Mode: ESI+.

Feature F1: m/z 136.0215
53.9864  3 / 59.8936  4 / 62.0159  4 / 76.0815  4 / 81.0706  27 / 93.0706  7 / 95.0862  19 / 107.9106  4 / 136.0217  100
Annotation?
No formula scored well. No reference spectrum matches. Retention 38.5 min.

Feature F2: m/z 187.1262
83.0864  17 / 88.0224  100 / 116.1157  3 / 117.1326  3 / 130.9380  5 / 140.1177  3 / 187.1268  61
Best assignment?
By mass alone: 83.0864 C6H11+. No formula scored well. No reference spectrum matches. Retention 38.5 min.

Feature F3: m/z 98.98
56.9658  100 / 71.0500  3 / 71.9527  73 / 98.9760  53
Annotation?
Reads as inorganic or metal-containing ion. Retention 38.7 min.

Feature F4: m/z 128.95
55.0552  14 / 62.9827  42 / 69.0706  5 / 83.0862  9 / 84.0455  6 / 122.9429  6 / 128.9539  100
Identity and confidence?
No formula scored well. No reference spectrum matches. Retention 38.8 min.

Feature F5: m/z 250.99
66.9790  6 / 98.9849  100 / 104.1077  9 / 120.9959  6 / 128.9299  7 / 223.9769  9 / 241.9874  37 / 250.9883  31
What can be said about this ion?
Reads as inorganic or metal-containing ion. Retention 38.8 min.

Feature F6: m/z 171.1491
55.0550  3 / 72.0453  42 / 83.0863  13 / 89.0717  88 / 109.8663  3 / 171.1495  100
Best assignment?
By mass alone: 89.0717 C3H9N2O+, 83.0863 C6H11+, 72.0453 C3H6NO+. No formula scored well. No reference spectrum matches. Retention 38.9 min.

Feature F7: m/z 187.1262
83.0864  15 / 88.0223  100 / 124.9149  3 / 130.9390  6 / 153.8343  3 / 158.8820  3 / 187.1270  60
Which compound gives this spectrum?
By mass alone: 83.0864 C6H11+. No formula scored well. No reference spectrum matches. Retention 38.9 min.

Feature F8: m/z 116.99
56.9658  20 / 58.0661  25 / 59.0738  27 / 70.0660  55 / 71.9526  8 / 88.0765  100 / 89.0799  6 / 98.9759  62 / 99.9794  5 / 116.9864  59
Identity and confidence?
No formula scored well. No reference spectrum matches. Retention 38.9 min.

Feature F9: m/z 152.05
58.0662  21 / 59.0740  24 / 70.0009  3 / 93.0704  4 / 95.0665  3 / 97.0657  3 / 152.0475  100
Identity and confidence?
By mass alone: 58.0662 C3H8N+. No formula scored well. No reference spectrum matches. Retention 39.1 min.

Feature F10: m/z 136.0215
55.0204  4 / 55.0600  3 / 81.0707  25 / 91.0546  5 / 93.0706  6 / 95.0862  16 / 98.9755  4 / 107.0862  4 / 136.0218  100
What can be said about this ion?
No formula scored well. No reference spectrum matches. Retention 39.2 min.

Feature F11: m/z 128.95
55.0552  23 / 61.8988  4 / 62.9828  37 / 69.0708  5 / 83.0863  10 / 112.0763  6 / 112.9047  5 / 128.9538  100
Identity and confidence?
No formula scored well. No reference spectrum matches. Retention 39.3 min.

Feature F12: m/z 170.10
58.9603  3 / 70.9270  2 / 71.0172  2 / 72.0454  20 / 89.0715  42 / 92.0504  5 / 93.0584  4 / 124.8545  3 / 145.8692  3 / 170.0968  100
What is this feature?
By mass alone: 89.0715 C3H9N2O+. No formula scored well. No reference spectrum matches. Retention 39.4 min.

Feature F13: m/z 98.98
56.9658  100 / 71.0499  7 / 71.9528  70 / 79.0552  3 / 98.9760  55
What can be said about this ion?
Reads as inorganic or metal-containing ion. Retention 39.4 min.

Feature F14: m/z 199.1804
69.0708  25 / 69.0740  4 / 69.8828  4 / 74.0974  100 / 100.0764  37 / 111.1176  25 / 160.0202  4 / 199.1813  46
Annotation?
By mass alone: 111.1176 C8H15+, 100.0764 C5H10NO+, 74.0974 C4H12N+, 69.0708 C5H9+. No formula scored well. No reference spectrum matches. Retention 39.5 min.

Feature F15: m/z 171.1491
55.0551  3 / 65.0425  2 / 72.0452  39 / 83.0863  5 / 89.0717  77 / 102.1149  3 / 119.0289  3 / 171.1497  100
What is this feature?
By mass alone: 89.0717 C3H9N2O+, 83.0863 C6H11+, 72.0452 C3H6NO+. No formula scored well. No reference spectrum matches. Retention 39.6 min.

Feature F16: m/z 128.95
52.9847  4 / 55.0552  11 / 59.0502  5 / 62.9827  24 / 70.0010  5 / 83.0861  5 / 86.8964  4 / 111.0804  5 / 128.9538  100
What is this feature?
No formula scored well. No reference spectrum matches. Retention 39.6 min.

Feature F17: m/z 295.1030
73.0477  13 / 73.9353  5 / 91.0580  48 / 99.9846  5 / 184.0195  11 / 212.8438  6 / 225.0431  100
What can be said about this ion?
Reads as siloxane background ion. Retention 39.7 min.

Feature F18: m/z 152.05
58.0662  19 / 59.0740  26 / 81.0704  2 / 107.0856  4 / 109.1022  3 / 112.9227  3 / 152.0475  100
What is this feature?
By mass alone: 58.0662 C3H8N+. No formula scored well. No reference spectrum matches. Retention 39.7 min.

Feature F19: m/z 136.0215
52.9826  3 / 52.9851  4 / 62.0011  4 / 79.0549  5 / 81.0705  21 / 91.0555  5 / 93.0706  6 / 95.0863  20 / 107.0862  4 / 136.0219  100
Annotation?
No formula scored well. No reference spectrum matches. Retention 39.7 min.

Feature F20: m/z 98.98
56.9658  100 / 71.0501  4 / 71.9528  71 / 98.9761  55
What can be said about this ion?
Reads as inorganic or metal-containing ion. Retention 39.8 min.

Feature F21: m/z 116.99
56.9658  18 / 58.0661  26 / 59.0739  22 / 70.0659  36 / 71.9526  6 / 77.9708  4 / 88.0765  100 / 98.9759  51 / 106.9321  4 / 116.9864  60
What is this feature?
No formula scored well. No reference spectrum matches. Retention 39.8 min.

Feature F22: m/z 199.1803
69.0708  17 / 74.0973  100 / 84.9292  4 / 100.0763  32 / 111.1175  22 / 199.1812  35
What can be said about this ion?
By mass alone: 111.1175 C8H15+, 100.0763 C5H10NO+, 74.0973 C4H12N+, 69.0708 C5H9+. No formula scored well. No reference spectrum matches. Retention 39.8 min.

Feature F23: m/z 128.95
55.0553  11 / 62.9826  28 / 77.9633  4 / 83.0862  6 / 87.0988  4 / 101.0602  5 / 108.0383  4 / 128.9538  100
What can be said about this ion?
No formula scored well. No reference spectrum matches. Retention 40.0 min.

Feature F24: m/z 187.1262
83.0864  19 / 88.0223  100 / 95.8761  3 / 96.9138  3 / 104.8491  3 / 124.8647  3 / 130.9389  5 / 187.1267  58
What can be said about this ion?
By mass alone: 83.0864 C6H11+. No formula scored well. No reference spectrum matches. Retention 40.0 min.

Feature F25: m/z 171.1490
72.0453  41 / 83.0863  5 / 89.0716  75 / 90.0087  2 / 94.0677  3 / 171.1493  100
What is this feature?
By mass alone: 89.0716 C3H9N2O+, 83.0863 C6H11+, 72.0453 C3H6NO+. No formula scored well. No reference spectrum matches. Retention 40.1 min.

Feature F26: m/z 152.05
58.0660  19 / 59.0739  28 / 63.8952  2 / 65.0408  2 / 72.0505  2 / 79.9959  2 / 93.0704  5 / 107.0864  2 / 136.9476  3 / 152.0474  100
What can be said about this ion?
By mass alone: 58.0660 C3H8N+. No formula scored well. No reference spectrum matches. Retention 40.2 min.

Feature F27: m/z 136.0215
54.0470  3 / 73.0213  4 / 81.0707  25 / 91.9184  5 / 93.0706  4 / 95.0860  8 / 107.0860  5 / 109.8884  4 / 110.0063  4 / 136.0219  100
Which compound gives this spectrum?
No formula scored well. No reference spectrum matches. Retention 40.2 min.

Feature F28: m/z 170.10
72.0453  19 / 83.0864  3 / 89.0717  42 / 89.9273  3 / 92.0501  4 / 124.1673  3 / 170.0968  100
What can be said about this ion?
By mass alone: 89.0717 C3H9N2O+, 83.0864 C6H11+. No formula scored well. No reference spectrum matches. Retention 40.3 min.

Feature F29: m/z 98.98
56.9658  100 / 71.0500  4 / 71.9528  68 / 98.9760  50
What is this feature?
Reads as inorganic or metal-containing ion. Retention 40.3 min.

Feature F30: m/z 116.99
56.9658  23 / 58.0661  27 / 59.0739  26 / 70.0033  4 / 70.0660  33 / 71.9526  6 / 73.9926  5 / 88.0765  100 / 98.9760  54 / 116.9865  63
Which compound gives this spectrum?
No formula scored well. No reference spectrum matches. Retention 40.3 min.

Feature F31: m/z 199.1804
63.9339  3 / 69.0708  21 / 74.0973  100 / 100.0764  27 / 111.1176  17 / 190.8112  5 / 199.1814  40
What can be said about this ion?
By mass alone: 111.1176 C8H15+, 100.0764 C5H10NO+, 74.0973 C4H12N+, 69.0708 C5H9+. No formula scored well. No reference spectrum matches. Retention 40.3 min.

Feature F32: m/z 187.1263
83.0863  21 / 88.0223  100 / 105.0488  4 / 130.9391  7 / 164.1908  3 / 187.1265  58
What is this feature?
By mass alone: 83.0863 C6H11+. No formula scored well. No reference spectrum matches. Retention 40.4 min.

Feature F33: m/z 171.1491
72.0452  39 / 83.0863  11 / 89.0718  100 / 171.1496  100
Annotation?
By mass alone: 89.0718 C3H9N2O+, 83.0863 C6H11+, 72.0452 C3H6NO+. No formula scored well. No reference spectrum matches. Retention 40.5 min.

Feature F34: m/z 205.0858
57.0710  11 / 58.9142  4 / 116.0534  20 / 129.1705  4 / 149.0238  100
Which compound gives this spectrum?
By mass alone: 57.0710 C4H9+. No formula scored well. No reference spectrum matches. Retention 40.5 min.

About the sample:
Source: Microbacterium_sp
Mass spectrometer: Q Exactive
Preparation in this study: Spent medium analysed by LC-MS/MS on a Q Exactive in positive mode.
Sample: treatment: bacterial isolate incubation in plant exudates; strain: URHA0036; method: Q Exactive, positive mode, LC-MS/MS; material: spent medium
Data set: Avena isolates exudates uptake
